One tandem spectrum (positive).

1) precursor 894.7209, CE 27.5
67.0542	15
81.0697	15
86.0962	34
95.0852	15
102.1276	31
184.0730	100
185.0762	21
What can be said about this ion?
Low-mass fragments fit 102.1276 C6H16N+, 95.0852 C7H11+, 86.0962 C5H12N+, 81.0697 C6H9+, 67.0542 C5H7+.
